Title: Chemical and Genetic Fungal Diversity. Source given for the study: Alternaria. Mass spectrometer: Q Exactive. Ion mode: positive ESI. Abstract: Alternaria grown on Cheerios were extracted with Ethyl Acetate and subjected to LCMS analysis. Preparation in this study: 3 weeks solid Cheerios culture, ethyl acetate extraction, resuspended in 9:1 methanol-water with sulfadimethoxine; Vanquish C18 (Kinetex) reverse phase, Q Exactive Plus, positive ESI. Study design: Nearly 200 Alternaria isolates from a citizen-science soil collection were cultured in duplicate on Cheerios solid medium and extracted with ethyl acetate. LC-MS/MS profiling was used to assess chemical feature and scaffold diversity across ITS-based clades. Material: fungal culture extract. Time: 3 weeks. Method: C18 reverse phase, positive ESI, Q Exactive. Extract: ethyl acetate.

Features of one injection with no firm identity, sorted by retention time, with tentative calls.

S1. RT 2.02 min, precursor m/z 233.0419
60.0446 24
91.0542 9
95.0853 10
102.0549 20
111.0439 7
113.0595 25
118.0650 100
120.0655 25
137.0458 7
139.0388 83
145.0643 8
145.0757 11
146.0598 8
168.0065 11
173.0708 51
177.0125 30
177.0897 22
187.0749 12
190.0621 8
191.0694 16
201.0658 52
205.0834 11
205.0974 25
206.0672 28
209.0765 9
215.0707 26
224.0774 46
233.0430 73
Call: Ion formula C10H10NaO5+; adduct and structure open. This ion alone may not settle the call. Much of the strong signal is not assigned to this ion.

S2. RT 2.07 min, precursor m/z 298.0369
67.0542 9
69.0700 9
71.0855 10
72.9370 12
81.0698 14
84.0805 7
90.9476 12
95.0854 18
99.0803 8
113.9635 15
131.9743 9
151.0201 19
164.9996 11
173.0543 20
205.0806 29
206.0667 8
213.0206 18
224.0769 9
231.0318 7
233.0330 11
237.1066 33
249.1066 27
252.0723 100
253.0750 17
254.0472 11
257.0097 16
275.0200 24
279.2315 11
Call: Losses from the precursor: CO2 to 254.0472. Small ions: 95.0854 C7H11+, 84.0805 C5H10N+, 81.0698 C6H9+, 71.0855 C5H11+, 69.0700 C5H9+, 67.0542 C5H7+. No formula scored well. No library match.

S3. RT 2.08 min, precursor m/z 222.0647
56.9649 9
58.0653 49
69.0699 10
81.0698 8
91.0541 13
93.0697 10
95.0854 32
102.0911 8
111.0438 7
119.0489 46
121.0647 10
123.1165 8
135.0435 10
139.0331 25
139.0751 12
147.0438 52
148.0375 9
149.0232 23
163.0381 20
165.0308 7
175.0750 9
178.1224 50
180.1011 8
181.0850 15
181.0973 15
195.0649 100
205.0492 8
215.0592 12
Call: Small ions: 111.0438 C6H7O2+, 102.0911 C5H12NO+, 91.0541 C7H7+, 69.0699 C5H9+, 58.0653 C3H8N+. No formula scored well. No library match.

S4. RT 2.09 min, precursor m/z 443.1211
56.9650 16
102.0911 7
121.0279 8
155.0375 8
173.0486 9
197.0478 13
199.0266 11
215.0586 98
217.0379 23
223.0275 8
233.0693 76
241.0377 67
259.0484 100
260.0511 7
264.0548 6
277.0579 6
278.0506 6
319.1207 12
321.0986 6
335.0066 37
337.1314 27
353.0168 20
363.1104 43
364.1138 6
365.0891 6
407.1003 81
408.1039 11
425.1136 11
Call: Losses from the precursor: 2 H2O to 407.1003. Small ions: 102.0911 C5H12NO+. No formula scored well. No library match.

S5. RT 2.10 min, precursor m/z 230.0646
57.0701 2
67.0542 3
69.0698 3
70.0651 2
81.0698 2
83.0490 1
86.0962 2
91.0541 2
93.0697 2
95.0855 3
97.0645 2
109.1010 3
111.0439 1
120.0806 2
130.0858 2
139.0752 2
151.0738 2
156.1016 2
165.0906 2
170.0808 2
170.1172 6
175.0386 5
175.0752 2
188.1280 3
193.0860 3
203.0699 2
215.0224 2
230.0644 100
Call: Small ions: 170.0808 C8H12NO3+, 130.0858 C6H12NO2+, 111.0439 C6H7O2+, 97.0645 C6H9O+, 91.0541 C7H7+, 83.0490 C5H7O+, 70.0651 C4H8N+, 69.0698 C5H9+, 67.0542 C5H7+, 57.0701 C4H9+. No formula scored well. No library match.

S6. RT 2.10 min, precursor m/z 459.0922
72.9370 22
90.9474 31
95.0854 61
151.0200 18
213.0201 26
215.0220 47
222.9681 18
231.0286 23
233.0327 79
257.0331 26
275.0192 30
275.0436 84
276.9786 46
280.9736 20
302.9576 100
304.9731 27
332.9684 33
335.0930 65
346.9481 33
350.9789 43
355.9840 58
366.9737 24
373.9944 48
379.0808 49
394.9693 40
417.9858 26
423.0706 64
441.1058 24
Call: Losses from the precursor: 2 H2O to 423.0706. Small ions: 95.0854 C7H11+. No formula scored well. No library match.

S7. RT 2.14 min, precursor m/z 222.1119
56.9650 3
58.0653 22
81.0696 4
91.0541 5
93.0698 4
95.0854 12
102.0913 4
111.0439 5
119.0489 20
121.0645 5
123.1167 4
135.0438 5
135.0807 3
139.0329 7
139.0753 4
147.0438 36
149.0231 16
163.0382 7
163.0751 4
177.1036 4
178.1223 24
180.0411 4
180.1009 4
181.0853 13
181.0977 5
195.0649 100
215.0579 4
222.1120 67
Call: Ion formula probably C12H16NO3+.
Fragment ions: 58.0653 C3H8N+; 91.0541 C7H7+; 95.0854 C7H11+; 102.0913 C5H12NO+; 111.0439 C6H7O2+; 119.0489 C8H7O+; 121.0645 C8H9O+; 135.0438 C8H7O2+ (C4H9NO lost); 139.0753 C8H11O2+ (C4H5NO lost); 147.0438 C9H7O2+ (C3H9NO lost); 149.0231 C8H5O3+ (C4H11N lost); 163.0382 C9H7O3+ (C3H9N lost); 178.1223 C11H16NO+ (CO2 lost); 180.1009 C10H14NO2+ (C2H2O lost); 181.0853 C10H13O3+ (C2H3N lost); 222.1120 C12H16NO3+ (precursor)

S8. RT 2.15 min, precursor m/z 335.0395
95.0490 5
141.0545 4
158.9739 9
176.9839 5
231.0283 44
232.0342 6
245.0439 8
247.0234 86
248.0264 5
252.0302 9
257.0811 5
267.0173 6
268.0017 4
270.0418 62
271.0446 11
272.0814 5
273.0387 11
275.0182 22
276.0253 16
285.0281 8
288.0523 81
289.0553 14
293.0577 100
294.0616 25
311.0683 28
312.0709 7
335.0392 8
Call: Ion formula probably C15H11O9+. A better scan would help confirm this. Much of the strong signal is not assigned to this ion.

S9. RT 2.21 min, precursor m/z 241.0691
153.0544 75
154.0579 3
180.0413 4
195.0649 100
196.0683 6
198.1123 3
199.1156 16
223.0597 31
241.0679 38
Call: Losses from the precursor: H2O to 223.0597, CH2O2 to 195.0649. Small ions: 153.0544 C8H9O3+. No formula scored well. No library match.

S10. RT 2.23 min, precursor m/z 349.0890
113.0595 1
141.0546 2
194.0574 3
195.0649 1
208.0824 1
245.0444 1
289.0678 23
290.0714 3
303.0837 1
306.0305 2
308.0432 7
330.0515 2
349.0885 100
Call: Ion formula probably C15H18NaO8+.
Fragment ions: 113.0595 C6H9O2+; 141.0546 C7H9O3+; 194.0574 C10H10O4+•; 289.0678 C13H14NaO6+ (C2H4O2 lost); 303.0837 C14H16NaO6+ (CH2O2 lost); 349.0885 C15H18NaO8+ (precursor)

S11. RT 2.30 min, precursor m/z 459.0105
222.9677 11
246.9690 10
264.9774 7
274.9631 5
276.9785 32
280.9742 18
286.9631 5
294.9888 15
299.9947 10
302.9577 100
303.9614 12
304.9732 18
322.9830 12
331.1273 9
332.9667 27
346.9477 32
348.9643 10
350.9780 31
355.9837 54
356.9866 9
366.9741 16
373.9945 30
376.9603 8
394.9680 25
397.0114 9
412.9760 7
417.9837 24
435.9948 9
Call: Likely inorganic or metal-containing ion.

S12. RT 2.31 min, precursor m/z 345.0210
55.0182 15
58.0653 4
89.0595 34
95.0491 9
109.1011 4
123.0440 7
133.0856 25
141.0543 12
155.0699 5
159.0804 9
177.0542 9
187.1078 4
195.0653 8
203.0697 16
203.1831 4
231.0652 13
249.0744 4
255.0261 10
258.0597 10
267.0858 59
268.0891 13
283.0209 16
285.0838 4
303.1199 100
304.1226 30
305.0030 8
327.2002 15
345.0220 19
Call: Ion formula probably C14H10NaO9+. Much of the strong signal is not assigned to this ion.

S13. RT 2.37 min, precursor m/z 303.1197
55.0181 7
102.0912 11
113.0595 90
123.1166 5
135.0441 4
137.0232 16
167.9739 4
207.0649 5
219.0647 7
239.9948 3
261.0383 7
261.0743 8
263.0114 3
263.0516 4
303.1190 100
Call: C15H20NaO5+; most likely C15H20O5 as [M+Na]+. No structure assigned.
Fragment ions: 55.0181 C3H3O+; 113.0595 C6H9O2+; 123.1166 C9H15+; 135.0441 C8H7O2+; 137.0232 C7H5O3+; 207.0649 C11H11O4+ (C4H9NaO lost); 219.0647 C12H11O4+ (C3H9NaO lost); 303.1190 C15H20NaO5+ (precursor)

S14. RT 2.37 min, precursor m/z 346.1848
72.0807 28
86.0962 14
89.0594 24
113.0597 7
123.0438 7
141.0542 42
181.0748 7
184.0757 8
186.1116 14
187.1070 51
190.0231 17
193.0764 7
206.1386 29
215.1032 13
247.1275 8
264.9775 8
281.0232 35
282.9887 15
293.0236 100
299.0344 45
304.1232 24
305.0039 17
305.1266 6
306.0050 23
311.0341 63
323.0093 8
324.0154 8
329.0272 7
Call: Ion formula C16H28NO7+; adduct and structure open. A better scan would help confirm this. Much of the strong signal is not assigned to this ion.

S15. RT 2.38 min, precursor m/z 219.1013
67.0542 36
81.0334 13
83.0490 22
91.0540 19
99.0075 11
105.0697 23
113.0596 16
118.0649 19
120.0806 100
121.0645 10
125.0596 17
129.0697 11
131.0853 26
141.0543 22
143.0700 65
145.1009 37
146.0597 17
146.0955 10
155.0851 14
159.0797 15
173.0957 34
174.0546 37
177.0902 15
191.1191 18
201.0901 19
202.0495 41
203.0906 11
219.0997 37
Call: Losses from the precursor: H2O to 201.0901, CH2O2 to 173.0957, C2H2O3 to 145.1009, C6H6 to 141.0543. Small ions: 159.0797 C11H11O+, 155.0851 C12H11+, 145.1009 C11H13+, 141.0543 C7H9O3+, 131.0853 C10H11+, 129.0697 C10H9+, 125.0596 C7H9O2+, 121.0645 C8H9O+, 113.0596 C6H9O2+, 105.0697 C8H9+, 99.0075 C4H3O3+, 91.0540 C7H7+, 83.0490 C5H7O+, 81.0334 C5H5O+, 67.0542 C5H7+. No formula scored well. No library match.
